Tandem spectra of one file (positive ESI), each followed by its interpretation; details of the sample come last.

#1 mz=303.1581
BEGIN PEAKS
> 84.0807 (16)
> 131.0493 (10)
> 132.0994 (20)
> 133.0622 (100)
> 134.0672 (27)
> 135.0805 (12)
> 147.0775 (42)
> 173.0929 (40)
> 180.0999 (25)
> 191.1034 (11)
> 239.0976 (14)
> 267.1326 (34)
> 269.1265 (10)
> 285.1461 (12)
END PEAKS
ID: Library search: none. No confident formula. Neutral losses: H2O to 285.1461. Low-mass fragments fit 84.0807 C5H10N+. RT = 3.2 min

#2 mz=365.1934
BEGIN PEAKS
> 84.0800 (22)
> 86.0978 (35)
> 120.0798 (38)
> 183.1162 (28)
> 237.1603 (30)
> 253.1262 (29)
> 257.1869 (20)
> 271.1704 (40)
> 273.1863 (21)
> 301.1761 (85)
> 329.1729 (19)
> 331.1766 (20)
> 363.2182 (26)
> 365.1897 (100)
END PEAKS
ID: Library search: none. No confident formula. Neutral losses: 2 H2O to 329.1729, CH2O2 + H2O to 301.1761. Low-mass fragments fit 120.0798 C8H10N+, 84.0800 C5H10N+. RT = 3.2 min

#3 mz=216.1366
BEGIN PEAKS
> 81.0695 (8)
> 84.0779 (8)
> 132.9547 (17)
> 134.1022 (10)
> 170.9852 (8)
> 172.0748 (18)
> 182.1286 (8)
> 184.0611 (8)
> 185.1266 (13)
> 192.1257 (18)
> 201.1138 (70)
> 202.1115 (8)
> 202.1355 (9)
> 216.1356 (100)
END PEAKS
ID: Tentative composition C14H18NO+. RT = 3.2 min

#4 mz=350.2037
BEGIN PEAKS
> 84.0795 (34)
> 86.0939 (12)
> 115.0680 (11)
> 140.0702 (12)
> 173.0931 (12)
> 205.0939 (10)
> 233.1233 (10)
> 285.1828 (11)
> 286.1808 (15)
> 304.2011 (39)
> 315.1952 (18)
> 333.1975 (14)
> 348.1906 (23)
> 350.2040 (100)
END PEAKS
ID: Tentative composition C18H28N3O4+. A better scan would help confirm this. RT = 3.2 min

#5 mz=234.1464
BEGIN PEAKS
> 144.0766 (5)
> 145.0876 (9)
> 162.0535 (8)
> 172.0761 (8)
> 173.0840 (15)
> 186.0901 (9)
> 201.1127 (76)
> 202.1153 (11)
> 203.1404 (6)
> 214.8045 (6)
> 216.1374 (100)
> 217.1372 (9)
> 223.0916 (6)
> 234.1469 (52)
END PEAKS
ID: The ion is C14H20NO2+. Class: Indoles and derivatives. A better scan would help confirm this. Estimated probability 0.97. RT = 3.2 min.
Peaks:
- 162.0535 C9H8NO2+
- 186.0901 C12H12NO+
- 216.1374 C14H18NO+
- 234.1469 C14H20NO2+ (precursor)

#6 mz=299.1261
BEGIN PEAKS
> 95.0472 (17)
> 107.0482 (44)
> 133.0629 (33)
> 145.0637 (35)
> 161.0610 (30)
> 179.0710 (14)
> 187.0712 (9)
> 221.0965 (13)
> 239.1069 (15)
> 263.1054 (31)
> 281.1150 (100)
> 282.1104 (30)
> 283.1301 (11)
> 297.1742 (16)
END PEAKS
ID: [M+H]+ of C18H18O4; a weak lead is Enterolactone, O=C1OCC(Cc2cccc(O)c2)C1Cc1cccc(O)c1 or something close to it. Estimated probability 0.68. RT = 3.2 min.
Candidates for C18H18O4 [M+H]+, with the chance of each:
- Enterolactone, O=C1OCC(Cc2cccc(O)c2)C1Cc1cccc(O)c1 0.18
- none of these 0.82
Peaks:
- 95.0472 C6H7O+
- 107.0482 C7H7O+
- 133.0629 C9H9O+
- 145.0637 C10H9O+
- 239.1069 C16H15O2+
- 263.1054 C18H15O2+
- 281.1150 C18H17O3+

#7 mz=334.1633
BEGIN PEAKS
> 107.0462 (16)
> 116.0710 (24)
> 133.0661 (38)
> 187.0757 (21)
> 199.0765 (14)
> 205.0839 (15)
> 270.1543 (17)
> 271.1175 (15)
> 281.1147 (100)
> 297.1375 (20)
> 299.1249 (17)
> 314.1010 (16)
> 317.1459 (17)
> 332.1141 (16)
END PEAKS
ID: Tentative composition C18H24NO5+. RT = 3.3 min

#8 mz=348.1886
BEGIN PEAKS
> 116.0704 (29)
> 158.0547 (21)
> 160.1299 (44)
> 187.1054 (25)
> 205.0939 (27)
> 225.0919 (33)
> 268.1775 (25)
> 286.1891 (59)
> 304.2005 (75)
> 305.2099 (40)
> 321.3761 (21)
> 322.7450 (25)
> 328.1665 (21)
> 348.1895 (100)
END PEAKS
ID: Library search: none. No confident formula. Low-mass fragments fit 116.0704 C5H10NO2+. RT = 3.3 min

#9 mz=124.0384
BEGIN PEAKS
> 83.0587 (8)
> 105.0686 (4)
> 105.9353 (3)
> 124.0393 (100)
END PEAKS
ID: Tentative composition C6H6NO2+. RT = 3.3 min

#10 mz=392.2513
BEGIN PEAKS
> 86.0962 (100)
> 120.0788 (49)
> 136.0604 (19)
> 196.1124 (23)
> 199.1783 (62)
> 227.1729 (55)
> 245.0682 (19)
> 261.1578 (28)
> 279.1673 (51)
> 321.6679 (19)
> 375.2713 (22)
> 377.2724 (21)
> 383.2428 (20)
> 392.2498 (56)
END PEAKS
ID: Tentative composition C21H34N3O4+. Estimated probability 0.58. RT = 3.4 min.
Candidates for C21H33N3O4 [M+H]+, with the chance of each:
- Leu-Leu-Phe, CC(C)CC(N)C(=O)NC(CC(C)C)C(=O)NC(Cc1ccccc1)C(=O)O 0.19
- Ile-Leu-Phe, CCC(C)C(N)C(=O)NC(CC(C)C)C(=O)NC(Cc1ccccc1)C(=O)O 0.06
- Ile-Ile-Phe, CCC(C)C(N)C(=O)NC(C(=O)NC(Cc1ccccc1)C(=O)O)C(C)CC 0.05
- Leu-Ile-Phe, CCC(C)C(NC(=O)C(N)CC(C)C)C(=O)NC(Cc1ccccc1)C(=O)O 0.05
- CCCCC(N)C(=O)NC(CC(C)C)C(=O)NC(Cc1ccccc1)C(=O)O 0.04
- none of these 0.61
Peaks:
- 86.0962 C5H12N+
- 120.0788 C8H10N+
- 136.0604 C4H10NO4+
- 199.1783 C11H23N2O+
- 227.1729 C12H23N2O2+
- 261.1578 C15H21N2O2+
- 279.1673 C15H23N2O3+
- 392.2498 C21H34N3O4+ (precursor)

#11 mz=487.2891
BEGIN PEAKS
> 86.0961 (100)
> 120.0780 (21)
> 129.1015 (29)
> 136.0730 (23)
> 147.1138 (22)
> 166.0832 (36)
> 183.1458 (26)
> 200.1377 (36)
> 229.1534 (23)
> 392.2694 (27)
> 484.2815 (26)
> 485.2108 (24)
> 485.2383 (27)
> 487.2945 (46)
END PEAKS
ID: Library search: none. No confident formula. Low-mass fragments fit 86.0961 C5H12N+. RT = 3.4 min

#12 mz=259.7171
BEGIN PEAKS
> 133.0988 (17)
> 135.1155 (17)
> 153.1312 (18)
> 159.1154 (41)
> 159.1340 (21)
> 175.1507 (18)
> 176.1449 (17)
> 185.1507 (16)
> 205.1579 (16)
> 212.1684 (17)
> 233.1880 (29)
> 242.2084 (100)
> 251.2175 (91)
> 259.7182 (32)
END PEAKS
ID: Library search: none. No confident formula. RT = 3.4 min

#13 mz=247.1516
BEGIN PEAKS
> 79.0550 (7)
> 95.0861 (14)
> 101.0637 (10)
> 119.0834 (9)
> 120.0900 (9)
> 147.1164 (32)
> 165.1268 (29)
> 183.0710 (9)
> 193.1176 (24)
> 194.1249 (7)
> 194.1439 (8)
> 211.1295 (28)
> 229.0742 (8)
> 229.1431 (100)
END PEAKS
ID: Tentative composition C12H23O5+. A better scan would help confirm this. Estimated probability 0.80. RT = 3.4 min.
Peaks:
- 79.0550 C6H7+
- 95.0861 C7H11+
- 119.0834 C9H11+
- 147.1164 C11H15+
- 165.1268 C11H17O+
- 211.1295 C12H19O3+
- 229.1431 C12H21O4+

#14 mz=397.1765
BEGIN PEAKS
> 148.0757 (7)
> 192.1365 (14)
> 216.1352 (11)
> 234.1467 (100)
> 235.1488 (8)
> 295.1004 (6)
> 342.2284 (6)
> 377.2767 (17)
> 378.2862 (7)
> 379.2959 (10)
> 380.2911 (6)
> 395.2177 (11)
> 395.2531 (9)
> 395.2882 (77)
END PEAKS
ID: Tentative composition C19H29N2O5S+. A better scan would help confirm this. Estimated probability 0.79. RT = 3.4 min.
Peaks:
- 148.0757 C9H10NO+
- 192.1365 C12H18NO+
- 216.1352 C14H18NO+
- 234.1467 C14H20NO2+

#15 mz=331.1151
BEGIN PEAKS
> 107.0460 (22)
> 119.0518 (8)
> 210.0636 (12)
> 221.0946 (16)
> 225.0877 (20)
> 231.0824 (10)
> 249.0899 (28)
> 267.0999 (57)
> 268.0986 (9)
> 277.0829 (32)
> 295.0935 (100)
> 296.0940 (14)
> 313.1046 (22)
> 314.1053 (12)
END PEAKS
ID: C18H19O6+; most likely C18H18O6 as [M+H]+. No structure assigned. Estimated probability 0.84. RT = 3.4 min.
Candidates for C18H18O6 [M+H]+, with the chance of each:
- O=C(O)CCc1ccc(O)c(-c2cc(CCC(=O)O)ccc2O)c1 0.24
- O=C(O)CCc1ccc(Oc2cc(CCC(=O)O)ccc2O)cc1 0.08
- none of these 0.68
Peaks:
- 221.0946 C16H13O+
- 225.0877 C15H13O2+
- 231.0824 C10H15O6+
- 249.0899 C17H13O2+
- 267.0999 C17H15O3+
- 277.0829 C18H13O3+
- 295.0935 C18H15O4+
- 313.1046 C18H17O5+

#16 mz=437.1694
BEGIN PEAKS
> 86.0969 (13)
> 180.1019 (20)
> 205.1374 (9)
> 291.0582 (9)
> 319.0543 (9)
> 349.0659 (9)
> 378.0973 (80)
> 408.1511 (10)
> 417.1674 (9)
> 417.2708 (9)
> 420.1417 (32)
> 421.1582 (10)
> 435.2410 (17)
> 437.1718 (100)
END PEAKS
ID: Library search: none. No confident formula. Neutral losses: NH3 to 420.1417, C3H9N to 378.0973. Low-mass fragments fit 86.0969 C5H12N+. RT = 3.5 min

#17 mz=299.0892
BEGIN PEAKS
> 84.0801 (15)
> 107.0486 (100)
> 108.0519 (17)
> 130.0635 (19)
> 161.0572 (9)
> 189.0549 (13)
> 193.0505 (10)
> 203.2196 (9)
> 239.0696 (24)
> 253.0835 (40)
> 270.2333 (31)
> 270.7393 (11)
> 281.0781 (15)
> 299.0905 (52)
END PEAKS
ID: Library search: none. No confident formula. Neutral losses: H2O to 281.0781, CH2O2 to 253.0835. Low-mass fragments fit 84.0801 C5H10N+. RT = 3.5 min

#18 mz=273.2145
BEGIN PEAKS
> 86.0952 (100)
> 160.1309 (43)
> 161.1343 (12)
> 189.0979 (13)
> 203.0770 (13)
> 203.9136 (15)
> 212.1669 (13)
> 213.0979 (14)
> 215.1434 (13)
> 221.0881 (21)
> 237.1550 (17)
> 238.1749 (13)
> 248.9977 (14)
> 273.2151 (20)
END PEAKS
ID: Tentative composition C14H29N2O3+. A better scan would help confirm this. RT = 3.6 min

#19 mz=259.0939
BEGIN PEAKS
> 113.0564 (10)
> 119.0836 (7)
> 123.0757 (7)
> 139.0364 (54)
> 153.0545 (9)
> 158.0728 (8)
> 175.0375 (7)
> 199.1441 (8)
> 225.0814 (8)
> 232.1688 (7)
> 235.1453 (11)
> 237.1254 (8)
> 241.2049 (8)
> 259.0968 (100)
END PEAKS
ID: Tentative composition C15H15O4+. A better scan would help confirm this. RT = 3.6 min

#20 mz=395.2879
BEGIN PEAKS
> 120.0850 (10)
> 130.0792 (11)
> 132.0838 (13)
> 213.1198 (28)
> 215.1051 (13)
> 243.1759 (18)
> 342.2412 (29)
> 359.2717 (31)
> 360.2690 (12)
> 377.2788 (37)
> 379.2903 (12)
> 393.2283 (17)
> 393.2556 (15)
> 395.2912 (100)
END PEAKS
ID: Tentative composition C22H39N2O4+. A better scan would help confirm this. RT = 3.6 min

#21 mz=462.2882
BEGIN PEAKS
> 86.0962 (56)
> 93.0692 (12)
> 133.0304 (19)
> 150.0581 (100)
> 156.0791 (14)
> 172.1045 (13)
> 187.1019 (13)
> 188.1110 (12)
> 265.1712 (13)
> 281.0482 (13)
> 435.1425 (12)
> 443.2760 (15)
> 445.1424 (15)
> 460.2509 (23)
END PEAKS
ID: Tentative composition C23H41N3NaO5+. This ion alone may not settle the call. RT = 3.6 min

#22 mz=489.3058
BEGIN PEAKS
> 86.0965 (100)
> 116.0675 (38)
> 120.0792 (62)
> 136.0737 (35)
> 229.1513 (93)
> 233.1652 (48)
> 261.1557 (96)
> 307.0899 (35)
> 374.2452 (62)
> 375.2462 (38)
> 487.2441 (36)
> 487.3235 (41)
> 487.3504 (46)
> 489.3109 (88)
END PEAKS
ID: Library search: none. No confident formula. Low-mass fragments fit 86.0965 C5H12N+. RT = 3.7 min

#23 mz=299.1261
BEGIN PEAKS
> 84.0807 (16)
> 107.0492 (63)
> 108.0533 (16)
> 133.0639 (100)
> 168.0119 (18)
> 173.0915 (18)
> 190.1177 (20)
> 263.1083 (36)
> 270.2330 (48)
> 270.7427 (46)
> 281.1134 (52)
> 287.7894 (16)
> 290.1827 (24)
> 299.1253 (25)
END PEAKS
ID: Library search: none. No confident formula. Neutral losses: H2O to 281.1134. Low-mass fragments fit 84.0807 C5H10N+. RT = 3.7 min

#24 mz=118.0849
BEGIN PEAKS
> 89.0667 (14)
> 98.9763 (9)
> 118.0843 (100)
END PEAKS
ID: Tentative composition C5H12NO2+. RT = 3.7 min

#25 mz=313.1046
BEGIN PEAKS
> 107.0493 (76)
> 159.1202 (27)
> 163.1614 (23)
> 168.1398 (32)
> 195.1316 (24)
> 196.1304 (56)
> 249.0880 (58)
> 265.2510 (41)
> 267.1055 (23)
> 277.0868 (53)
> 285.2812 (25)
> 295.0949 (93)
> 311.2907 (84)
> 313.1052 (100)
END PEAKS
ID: Tentative composition C18H17O5+. Much of the strong signal is not assigned to this ion. RT = 3.7 min

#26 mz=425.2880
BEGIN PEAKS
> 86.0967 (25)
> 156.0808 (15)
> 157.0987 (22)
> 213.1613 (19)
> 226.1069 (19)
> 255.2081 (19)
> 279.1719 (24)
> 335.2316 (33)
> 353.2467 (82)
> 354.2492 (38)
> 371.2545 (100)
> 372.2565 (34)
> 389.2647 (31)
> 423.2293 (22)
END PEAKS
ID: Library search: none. Candidate ion formulas, none certain: C25H37N4O2+ (75% of fragment height). Neutral losses: 2 H2O to 389.2647, 3 H2O to 371.2545. Low-mass fragments fit 86.0967 C5H12N+. RT = 3.7 min

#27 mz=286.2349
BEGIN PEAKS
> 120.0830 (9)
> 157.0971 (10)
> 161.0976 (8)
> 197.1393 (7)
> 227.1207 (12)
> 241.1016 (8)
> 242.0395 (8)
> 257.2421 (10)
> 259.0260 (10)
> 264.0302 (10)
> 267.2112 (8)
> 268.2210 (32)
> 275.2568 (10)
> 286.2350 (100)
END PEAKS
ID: The ion is C16H32NO3+. A better scan would help confirm this. RT = 3.8 min

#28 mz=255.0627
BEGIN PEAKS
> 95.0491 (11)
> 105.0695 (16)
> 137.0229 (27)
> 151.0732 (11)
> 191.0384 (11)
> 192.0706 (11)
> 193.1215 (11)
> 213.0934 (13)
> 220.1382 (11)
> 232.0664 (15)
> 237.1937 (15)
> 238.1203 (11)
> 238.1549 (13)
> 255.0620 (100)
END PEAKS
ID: Tentative composition C15H11O4+. A better scan would help confirm this. RT = 3.8 min

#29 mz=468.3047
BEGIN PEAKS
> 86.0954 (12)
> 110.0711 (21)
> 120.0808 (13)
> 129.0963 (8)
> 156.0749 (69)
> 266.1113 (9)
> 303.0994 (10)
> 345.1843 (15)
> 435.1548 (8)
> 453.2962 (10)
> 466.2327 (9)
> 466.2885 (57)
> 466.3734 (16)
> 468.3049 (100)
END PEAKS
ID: Tentative composition C24H42N3O6+. A better scan would help confirm this. Estimated probability 0.81. RT = 3.8 min.
Peaks:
- 86.0954 C5H12N+
- 110.0711 C5H8N3+
- 120.0808 C8H10N+
- 156.0749 C6H10N3O2+
- 266.1113 C12H16N3O4+
- 468.3049 C24H42N3O6+ (precursor)

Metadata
Source: Mus musculus
Mass spectrometer: maXis
Preparation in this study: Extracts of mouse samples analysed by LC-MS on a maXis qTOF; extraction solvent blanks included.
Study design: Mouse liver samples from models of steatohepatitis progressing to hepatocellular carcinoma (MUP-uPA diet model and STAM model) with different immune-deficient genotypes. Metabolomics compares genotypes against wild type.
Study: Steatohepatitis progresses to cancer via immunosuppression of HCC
Keywords: HCC, NAFLD, NASH
